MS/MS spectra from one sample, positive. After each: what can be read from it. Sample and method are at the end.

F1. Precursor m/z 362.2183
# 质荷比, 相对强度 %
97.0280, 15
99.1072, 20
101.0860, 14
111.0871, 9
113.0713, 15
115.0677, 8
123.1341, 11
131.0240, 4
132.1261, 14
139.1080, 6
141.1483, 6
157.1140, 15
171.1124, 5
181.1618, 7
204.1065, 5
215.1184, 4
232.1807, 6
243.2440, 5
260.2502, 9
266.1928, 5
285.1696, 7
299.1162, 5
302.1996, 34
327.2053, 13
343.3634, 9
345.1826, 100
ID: Ion formula C17H32NO7+; adduct and structure open. A better scan would help confirm this. Some main peaks are unassigned, so the spectrum may be mixed. Eluted at 7.0 min.

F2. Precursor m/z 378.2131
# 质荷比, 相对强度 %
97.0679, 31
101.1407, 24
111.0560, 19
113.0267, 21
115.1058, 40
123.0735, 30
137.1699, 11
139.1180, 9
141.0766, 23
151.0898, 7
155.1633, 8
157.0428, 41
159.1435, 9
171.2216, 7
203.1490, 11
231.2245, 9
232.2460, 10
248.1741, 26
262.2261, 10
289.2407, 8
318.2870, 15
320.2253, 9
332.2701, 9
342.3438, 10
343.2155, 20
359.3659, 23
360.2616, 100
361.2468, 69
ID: Ion formula probably C17H32NO8+. A better scan would help confirm this. Some main peaks are unassigned, so the spectrum may be mixed. Eluted at 7.1 min.

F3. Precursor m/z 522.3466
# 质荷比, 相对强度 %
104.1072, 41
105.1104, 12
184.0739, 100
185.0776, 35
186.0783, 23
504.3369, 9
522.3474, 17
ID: A weak lead: LPC 18:2, C26H50NO7P, [M+H]+. The selected precursor is its M+2 isotope peak. (p = 0.67). Eluted at 6.8 min.

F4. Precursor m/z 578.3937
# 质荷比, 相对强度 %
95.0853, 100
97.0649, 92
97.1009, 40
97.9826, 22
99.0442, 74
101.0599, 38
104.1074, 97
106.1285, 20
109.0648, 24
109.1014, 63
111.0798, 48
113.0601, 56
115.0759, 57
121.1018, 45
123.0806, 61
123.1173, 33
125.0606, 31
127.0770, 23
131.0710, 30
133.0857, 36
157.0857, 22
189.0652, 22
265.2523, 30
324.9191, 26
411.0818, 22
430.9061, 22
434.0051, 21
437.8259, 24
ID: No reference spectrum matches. No confident formula. Fragments with one fitting formula: 131.0710 C6H11O3+, 125.0606 C7H9O2+, 123.1173 C9H15+, 123.0806 C8H11O+, 121.1018 C9H13+, 115.0759 C6H11O2+, 113.0601 C6H9O2+, 109.1014 C8H13+, 104.1074 C5H14NO+, 101.0599 C5H9O2+, 99.0442 C5H7O2+, 97.1009 C7H13+, 97.0649 C6H9O+, 95.0853 C7H11+. Commonly read as 104.1074 (choline), though other structures fit. Eluted at 6.9 min.

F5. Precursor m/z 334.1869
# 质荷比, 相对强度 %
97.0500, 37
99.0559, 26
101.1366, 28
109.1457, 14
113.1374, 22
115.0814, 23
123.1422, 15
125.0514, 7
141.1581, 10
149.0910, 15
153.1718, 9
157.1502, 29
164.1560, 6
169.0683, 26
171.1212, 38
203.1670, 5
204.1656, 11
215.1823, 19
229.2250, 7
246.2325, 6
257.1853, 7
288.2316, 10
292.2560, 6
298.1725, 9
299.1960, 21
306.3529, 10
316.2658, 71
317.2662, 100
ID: Ion formula probably C15H28NO7+. A better scan would help confirm this. Eluted at 7.2 min.

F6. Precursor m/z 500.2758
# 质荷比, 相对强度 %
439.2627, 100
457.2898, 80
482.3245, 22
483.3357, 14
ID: Ion formula C23H44NNaO7P+; adduct and structure open. A better scan would help confirm this. Eluted at 7.1 min.

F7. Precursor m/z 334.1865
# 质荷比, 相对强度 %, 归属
97.0649, 100, C6H9O+
99.0441, 73, C5H7O2+
101.0599, 61, C5H9O2+
111.0439, 21, C6H7O2+
111.0801, 26, C7H11O+
113.0601, 78, C6H9O2+
115.0756, 62, C6H11O2+
119.0851, 20, C9H11+
127.0771, 19, 
131.0707, 40, C6H11O3+
144.8376, 18, 
157.0871, 34, C8H13O3+
162.9428, 18, 
169.0860, 47, C9H13O3+
176.9967, 18, 
206.9489, 20, 
213.0411, 18, 
215.1286, 97, C11H19O4+
216.7796, 21, 
240.2663, 22, 
241.2698, 25, 
ID: Likely formula C15H24O7 ([M+NH4]+, ion C15H28NO7+). A better scan would help confirm this. (p = 0.75). Eluted at 7.0 min.

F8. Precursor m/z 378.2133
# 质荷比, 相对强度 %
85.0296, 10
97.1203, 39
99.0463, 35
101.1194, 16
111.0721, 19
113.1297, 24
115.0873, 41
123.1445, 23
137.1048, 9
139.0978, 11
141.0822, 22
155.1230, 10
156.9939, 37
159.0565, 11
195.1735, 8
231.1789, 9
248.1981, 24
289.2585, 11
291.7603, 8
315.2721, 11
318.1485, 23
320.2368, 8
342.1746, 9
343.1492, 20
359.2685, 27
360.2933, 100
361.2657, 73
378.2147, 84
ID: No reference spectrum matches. No confident formula. Fragments with one fitting formula: 139.0978 C6H11N4+, 115.0873 C5H11N2O+. Eluted at 6.8 min.

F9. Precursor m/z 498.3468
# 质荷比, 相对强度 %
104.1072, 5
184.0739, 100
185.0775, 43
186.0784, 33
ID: Ion formula probably C24H51NO7P+. Class: Glycerophospholipids. The selected precursor is its M+2 isotope peak. (p = 0.89). Eluted at 7.3 min.

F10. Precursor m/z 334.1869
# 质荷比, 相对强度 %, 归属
91.0544, 32, C7H7+
95.0856, 33, C7H11+
97.0649, 100, C6H9O+
99.0442, 78, C5H7O2+
101.0597, 70, C5H9O2+
101.9142, 20, 
109.0646, 42, C7H9O+
113.0598, 63, C6H9O2+
115.0757, 62, C6H11O2+
118.9282, 24, 
123.0807, 31, C8H11O+
131.0706, 29, C6H11O3+
169.0873, 39, C9H13O3+
211.7693, 22, 
215.1285, 99, C11H19O4+
221.1160, 22, 
240.2722, 24, 
241.2718, 55, 
316.1869, 23, 
317.8023, 21, 
ID: Likely formula C15H24O7 ([M+NH4]+, ion C15H28NO7+). A better scan would help confirm this. (p = 0.72). Eluted at 7.2 min.

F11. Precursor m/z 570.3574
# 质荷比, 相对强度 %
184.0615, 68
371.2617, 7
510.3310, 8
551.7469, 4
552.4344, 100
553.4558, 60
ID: Ion formula probably C30H53NO7P+. A better scan would help confirm this. Some main peaks are unassigned, so the spectrum may be mixed. Eluted at 7.1 min.

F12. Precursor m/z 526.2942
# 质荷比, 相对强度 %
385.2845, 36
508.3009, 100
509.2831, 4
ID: Ion formula probably C30H36N7O2+. A better scan would help confirm this. Some main peaks are unassigned, so the spectrum may be mixed. Eluted at 6.7 min.

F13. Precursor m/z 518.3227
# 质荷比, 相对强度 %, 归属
146.9825, 97, C2H5NaO4P+
313.2752, 72, C19H37O3+
459.2504, 100, C21H41NaO7P+ loss of C3H9N
518.3240, 21, C24H50NNaO7P+ (precursor)
ID: A weak lead: LPC 16:0, C24H50NO7P, [M+Na]+. (p = 0.64). Eluted at 7.2 min.

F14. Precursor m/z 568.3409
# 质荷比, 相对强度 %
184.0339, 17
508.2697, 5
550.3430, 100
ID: Ion formula probably C30H51NO7P+. A better scan would help confirm this. Some main peaks are unassigned, so the spectrum may be mixed. Eluted at 6.7 min.

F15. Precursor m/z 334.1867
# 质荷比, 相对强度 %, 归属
97.0648, 100, C6H9O+
98.1371, 18, 
99.0442, 58, C5H7O2+
101.0600, 65, C5H9O2+
101.9212, 20, 
109.0647, 31, C7H9O+
111.0795, 32, 
113.0598, 72, C6H9O2+
115.0757, 51, C6H11O2+
119.0492, 17, C8H7O+
123.0807, 35, C8H11O+
127.0759, 26, C7H11O2+
131.0713, 38, C6H11O3+
141.0902, 23, 
150.9673, 18, 
165.0919, 24, C10H13O2+
169.0871, 51, C9H13O3+
175.1079, 17, 
215.1283, 88, C11H19O4+
264.8201, 19, 
ID: Likely formula C15H24O7 ([M+NH4]+, ion C15H28NO7+). A better scan would help confirm this. (p = 0.72). Eluted at 6.8 min.

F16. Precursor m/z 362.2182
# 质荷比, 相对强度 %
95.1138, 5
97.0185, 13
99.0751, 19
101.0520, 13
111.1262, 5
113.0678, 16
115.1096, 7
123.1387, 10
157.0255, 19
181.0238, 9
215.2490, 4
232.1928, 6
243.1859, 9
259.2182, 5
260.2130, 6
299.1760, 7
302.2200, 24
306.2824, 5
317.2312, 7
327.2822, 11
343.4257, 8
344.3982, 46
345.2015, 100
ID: Ion formula C17H32NO7+; adduct and structure open. A better scan would help confirm this. Some main peaks are unassigned, so the spectrum may be mixed. Eluted at 7.2 min.

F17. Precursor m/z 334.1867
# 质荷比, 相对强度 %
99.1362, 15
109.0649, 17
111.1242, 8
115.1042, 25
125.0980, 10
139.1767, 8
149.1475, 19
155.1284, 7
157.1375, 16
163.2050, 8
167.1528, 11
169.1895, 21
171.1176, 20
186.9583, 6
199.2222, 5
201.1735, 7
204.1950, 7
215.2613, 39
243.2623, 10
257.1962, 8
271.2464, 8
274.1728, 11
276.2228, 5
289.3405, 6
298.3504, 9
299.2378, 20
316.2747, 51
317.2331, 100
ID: Ion formula C15H28NO7+; adduct and structure open. A better scan would help confirm this. Eluted at 6.8 min.

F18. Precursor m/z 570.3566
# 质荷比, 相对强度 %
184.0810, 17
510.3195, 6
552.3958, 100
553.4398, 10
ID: Ion formula probably C30H53NO7P+. Some main peaks are unassigned, so the spectrum may be mixed. Eluted at 7.3 min.

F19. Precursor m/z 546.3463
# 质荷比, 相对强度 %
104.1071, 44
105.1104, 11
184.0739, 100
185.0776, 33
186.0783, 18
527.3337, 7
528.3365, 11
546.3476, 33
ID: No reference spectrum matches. No confident formula. Precursor loses H2O to 528.3365. Fragments with one fitting formula: 104.1071 C5H14NO+. Commonly read as 104.1071 (choline), though other structures fit. Eluted at 6.7 min.

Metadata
Species: Homo sapiens
Acquired on: LTQ Velos ETD
Method: LC-MS/MS lipidomics positive mode
Clinical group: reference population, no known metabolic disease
Material: blood plasma
Title: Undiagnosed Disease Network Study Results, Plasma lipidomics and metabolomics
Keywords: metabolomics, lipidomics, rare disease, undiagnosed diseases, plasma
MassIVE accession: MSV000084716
